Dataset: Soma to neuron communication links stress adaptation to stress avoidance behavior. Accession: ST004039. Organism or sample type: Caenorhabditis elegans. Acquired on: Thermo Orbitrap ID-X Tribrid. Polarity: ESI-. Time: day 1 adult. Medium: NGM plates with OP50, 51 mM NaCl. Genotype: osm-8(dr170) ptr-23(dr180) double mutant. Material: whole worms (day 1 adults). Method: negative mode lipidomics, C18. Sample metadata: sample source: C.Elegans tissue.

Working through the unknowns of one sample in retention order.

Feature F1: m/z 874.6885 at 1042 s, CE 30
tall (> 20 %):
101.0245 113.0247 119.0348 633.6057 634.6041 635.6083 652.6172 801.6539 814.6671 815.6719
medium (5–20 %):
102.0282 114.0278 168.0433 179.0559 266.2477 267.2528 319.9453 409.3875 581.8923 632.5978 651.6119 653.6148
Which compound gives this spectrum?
Tentative composition C49H94NO11-. What was isolated is the M+2 isotope of that ion.

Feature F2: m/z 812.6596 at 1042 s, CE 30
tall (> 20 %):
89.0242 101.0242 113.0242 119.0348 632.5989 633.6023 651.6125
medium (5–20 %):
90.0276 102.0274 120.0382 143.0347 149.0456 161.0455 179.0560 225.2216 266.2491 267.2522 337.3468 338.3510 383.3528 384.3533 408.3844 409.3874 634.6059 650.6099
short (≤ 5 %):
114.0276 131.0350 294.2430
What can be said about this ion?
The ion is C47H90NO9-.
Annotated peaks: 89.0242: C3H5O3-; 101.0242: C4H5O3-; 113.0242: C5H5O3-; 119.0348: C4H7O4-; 131.0350: C5H7O4-; 143.0347: C6H7O4-; 149.0456: C5H9O5-; 161.0455: C6H9O5-; 179.0560: C6H11O6-; 225.2216: C15H29O-; 266.2491: C17H32NO-; 337.3468: C23H45O-; 383.3528: C24H47O3-; 408.3844: C26H50NO2-; 632.5989: C41H78NO3-; 650.6099: C41H80NO4-

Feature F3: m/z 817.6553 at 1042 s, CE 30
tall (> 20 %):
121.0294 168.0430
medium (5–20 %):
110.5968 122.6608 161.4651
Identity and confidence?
Tentative composition C50H89O8-.
Annotated peaks: 121.0294: C7H5O2-; 168.0430: C8H8O4-•
